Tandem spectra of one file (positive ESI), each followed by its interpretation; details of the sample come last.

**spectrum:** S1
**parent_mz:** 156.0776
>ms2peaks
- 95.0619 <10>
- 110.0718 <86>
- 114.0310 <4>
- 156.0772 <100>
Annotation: Likely formula C6H9N3O2 ([M+H]+, ion C6H10N3O2+). This scan alone may not settle the call. Eluted at 0.4 min.
Candidates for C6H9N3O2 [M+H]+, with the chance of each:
  18% 3-(1-Pyrazolyl)-alanine, NC(Cn1cccn1)C(=O)O
  5% histidine, NC(Cc1c[nH]cn1)C(=O)O
  77% something else
Peaks:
  m/z 110.0718 C5H8N3+ (loss of CH2O2)
  m/z 114.0310 C3H4N3O2+ (loss of C3H6)
  m/z 156.0772 C6H10N3O2+ precursor

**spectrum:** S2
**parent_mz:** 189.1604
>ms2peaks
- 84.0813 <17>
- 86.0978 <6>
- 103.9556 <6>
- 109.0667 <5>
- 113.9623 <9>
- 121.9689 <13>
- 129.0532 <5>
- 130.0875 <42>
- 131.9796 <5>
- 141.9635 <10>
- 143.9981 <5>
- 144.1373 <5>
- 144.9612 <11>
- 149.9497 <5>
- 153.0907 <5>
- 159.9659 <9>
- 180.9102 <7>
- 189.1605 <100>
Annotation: Tentative composition C9H21N2O2+. Eluted at 0.6 min.

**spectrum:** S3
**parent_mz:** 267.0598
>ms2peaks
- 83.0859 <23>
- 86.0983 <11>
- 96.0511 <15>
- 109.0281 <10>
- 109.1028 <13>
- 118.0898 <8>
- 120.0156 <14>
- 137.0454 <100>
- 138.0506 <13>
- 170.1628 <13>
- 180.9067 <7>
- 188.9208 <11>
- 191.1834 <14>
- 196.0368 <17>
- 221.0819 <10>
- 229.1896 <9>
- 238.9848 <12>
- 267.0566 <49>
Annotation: Tentative formulas, best first: C11H11N2O6+ (score 0.10, explains 32%). Eluted at 0.6 min.

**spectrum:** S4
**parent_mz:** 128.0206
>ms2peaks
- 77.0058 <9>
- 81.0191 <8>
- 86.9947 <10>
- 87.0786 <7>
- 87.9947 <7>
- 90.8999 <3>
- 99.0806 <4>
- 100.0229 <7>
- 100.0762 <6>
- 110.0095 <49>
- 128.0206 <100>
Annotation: Mass differences fit H2O to 110.0095. Eluted at 1.1 min.

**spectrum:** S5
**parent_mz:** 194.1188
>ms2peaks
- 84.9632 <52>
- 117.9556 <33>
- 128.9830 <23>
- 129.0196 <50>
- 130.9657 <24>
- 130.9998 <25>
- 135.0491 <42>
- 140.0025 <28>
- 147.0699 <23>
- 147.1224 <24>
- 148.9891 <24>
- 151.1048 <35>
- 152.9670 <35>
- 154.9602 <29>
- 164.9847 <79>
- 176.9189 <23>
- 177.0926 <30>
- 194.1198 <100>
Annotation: Tentative composition C11H16NO2+. This scan alone may not settle the call. Some main peaks are unassigned, so the spectrum may be mixed. Eluted at 1.2 min.

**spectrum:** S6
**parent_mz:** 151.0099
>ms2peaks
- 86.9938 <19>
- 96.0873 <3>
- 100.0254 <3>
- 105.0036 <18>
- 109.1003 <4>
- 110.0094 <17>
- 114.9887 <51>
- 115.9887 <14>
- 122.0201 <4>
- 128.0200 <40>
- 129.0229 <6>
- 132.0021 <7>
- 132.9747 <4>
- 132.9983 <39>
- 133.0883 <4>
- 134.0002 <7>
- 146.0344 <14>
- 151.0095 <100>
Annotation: Mass differences fit 2 H2O to 114.9887, CH2O2 + H2O to 86.9938. Eluted at 1.2 min.

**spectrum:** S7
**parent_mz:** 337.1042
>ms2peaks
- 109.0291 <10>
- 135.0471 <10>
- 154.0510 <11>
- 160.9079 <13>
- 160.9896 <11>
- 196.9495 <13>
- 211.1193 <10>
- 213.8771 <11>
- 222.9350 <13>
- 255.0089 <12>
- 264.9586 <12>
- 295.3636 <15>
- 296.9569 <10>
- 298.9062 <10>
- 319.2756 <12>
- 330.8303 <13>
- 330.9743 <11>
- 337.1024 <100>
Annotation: Low-mass fragments fit 154.0510 C7H8NO3+, 109.0291 C6H5O2+. Eluted at 1.3 min.

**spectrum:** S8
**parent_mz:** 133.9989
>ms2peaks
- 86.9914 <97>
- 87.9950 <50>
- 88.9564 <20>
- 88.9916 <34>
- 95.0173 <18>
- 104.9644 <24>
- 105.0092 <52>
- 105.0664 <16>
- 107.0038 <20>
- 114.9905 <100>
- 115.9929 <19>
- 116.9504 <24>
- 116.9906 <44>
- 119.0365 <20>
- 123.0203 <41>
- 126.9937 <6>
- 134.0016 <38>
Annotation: Mass differences fit CH2O2 to 87.9950. Eluted at 1.3 min.

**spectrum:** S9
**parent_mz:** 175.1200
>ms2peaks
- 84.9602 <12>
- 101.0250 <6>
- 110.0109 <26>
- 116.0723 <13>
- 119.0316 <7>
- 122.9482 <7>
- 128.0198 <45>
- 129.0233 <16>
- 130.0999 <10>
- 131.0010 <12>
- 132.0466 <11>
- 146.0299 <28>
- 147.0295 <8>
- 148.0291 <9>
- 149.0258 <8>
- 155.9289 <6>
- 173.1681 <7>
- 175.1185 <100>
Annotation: Mass differences fit CH3NO to 130.0999. Eluted at 1.4 min.

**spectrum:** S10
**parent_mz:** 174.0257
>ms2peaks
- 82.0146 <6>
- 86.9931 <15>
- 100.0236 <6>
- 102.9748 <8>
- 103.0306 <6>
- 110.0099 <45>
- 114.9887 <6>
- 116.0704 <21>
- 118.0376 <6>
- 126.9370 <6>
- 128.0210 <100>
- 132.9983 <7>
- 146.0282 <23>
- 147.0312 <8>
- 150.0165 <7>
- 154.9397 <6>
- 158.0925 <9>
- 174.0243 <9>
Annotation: Mass differences fit CH2O2 to 128.0210, CH2O2 + H2O to 110.0099. Eluted at 1.4 min.

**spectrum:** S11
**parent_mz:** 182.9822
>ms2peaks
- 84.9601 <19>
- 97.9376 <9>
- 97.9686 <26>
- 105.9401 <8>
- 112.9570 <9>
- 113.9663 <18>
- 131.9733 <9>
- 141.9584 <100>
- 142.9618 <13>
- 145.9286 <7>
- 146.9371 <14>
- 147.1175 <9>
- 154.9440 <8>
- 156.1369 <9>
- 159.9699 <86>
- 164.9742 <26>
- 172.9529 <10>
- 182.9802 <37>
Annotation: Reads as inorganic or metal-containing ion. Eluted at 1.5 min.

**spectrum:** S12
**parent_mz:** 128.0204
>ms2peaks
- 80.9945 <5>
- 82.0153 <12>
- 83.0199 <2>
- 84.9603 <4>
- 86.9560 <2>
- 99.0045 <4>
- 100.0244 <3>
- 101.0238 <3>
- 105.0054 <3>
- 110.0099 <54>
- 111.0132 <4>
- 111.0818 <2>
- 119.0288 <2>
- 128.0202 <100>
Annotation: Tentative composition C2H2N5O2+. Eluted at 1.5 min.

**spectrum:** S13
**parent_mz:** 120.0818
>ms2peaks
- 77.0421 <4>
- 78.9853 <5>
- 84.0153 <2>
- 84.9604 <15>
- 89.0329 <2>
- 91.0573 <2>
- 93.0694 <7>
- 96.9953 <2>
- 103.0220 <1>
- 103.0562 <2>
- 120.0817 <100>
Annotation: Mass differences fit NH3 to 103.0562. Low-mass fragments fit 93.0694 C7H9+. Eluted at 1.6 min.

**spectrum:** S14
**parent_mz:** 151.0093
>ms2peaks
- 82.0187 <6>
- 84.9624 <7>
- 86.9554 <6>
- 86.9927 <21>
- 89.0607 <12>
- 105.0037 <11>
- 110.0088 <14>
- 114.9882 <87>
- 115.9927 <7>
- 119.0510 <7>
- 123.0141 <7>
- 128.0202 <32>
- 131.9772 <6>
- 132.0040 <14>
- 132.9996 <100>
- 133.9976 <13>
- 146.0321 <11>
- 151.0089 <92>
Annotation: Mass differences fit H2O to 132.9996, 2 H2O to 114.9882, CH2O2 to 105.0037, CH2O2 + H2O to 86.9927. Eluted at 1.8 min.

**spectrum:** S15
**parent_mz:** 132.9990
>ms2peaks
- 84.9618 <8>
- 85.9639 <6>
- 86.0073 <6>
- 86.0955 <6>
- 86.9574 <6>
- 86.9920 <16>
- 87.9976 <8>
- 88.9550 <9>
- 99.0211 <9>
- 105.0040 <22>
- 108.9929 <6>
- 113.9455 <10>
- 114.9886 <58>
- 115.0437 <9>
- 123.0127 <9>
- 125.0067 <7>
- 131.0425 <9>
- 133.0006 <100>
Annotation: Mass differences fit H2O to 114.9886, CO to 105.0040, C2H6O to 86.9574. Eluted at 1.8 min.

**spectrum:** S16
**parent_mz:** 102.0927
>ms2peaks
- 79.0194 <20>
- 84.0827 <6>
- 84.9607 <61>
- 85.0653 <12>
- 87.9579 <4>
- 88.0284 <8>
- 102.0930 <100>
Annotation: Mass differences fit H2O to 84.0827. Low-mass fragments fit 85.0653 C5H9O+. Eluted at 1.9 min.

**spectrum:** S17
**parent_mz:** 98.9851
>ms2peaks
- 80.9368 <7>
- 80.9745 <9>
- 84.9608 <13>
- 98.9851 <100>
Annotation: Reads as inorganic or metal-containing ion. This scan alone may not settle the call. Eluted at 2.1 min.

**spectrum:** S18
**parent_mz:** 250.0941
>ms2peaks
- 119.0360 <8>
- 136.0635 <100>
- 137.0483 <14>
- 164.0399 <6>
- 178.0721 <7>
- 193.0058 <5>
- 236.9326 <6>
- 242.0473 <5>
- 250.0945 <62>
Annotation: Unassigned. Eluted at 2.5 min.

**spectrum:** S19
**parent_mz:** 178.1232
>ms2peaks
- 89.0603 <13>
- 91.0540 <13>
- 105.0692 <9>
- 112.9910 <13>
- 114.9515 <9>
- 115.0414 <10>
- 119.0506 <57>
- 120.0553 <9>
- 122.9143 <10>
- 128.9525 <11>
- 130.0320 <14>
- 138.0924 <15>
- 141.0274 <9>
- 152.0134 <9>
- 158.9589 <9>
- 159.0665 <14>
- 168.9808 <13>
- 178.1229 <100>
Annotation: Tentative composition C11H16NO+. Eluted at 2.9 min.

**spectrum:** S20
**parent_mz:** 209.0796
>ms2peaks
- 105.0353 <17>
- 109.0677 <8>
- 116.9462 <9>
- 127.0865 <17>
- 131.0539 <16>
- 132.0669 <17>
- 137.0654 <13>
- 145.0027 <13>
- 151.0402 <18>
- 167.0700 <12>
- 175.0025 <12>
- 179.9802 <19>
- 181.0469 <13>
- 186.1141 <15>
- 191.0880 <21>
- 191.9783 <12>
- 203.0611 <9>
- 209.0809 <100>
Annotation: Tentative composition C11H13O4+. This scan alone may not settle the call. Some main peaks are unassigned, so the spectrum may be mixed. Eluted at 2.9 min.

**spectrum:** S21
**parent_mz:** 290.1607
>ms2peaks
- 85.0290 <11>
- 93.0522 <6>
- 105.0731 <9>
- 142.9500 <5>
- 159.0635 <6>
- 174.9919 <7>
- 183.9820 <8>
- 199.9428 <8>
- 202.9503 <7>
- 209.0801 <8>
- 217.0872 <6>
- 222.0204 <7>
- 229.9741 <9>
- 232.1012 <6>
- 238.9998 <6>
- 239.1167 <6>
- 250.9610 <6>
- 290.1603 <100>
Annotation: Tentative composition C13H24NO6+. This scan alone may not settle the call. Eluted at 2.9 min.

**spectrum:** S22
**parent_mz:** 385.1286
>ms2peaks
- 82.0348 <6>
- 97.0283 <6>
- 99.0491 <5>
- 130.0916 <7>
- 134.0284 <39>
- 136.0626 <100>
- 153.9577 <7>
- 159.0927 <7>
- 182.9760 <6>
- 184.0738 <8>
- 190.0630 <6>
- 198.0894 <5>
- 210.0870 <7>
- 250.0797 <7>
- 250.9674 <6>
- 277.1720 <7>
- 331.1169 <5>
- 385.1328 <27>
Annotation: Tentatively S-adenosylhomocysteine, Nc1ncnc2c1ncn2C1OC(CSCCC(N)C(=O)O)C(O)C1O (C14H20N6O5S, [M+H]+). Likely class: 5'-deoxyribonucleosides. Eluted at 3.3 min.
Candidates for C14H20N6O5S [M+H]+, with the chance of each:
  56% S-adenosylhomocysteine, Nc1ncnc2c1ncn2C1OC(CSCCC(N)C(=O)O)C(O)C1O
  5% Nc1ncnc2c1ncn2C1OC(C(S)CCC(N)C(=O)O)C(O)C1O
  3% CNC(CSCC1OC(n2cnc3c(N)ncnc32)C(O)C1O)C(=O)O (in silico)
  36% something else
Peaks:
  m/z 97.0283 C5H5O2+
  m/z 134.0284 C4H8NO2S+
  m/z 136.0626 C5H6N5+
  m/z 159.0927 C10H11N2+
  m/z 331.1169 C14H15N6O4+ (loss of H6OS)
  m/z 385.1328 C14H21N6O5S+ precursor

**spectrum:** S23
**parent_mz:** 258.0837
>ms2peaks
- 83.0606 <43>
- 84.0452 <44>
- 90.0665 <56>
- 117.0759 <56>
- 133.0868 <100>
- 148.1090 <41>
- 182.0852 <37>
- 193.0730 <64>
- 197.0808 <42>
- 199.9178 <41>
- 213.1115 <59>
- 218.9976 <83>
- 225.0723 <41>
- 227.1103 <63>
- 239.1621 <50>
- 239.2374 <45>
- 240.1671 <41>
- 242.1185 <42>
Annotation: Low-mass fragments fit 83.0606 C4H7N2+. Eluted at 3.3 min.

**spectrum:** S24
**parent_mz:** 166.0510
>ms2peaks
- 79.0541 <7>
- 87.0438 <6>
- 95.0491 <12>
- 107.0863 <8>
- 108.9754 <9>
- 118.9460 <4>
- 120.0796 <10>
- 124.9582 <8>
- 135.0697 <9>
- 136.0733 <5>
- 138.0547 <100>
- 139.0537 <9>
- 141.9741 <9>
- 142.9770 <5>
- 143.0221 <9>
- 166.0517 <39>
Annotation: Low-mass fragments fit 87.0438 C4H7O2+, 79.0541 C6H7+. Eluted at 3.3 min.

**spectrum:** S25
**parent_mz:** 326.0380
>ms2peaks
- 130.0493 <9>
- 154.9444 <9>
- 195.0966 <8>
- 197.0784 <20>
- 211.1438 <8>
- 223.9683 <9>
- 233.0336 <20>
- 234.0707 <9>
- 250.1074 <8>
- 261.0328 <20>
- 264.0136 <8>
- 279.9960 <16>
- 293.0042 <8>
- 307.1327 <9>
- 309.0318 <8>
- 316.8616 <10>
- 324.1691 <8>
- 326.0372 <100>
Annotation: Tentative composition C11H12N5O3S2+. This scan alone may not settle the call. Eluted at 3.4 min.

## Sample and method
Organism: Mus musculus
Mass spectrometer: maXis 4G
Preparation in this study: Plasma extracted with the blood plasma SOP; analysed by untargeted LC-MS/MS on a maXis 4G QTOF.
This injection: group: germ-free mouse
Title: Nobel twin study blood plasma
Repository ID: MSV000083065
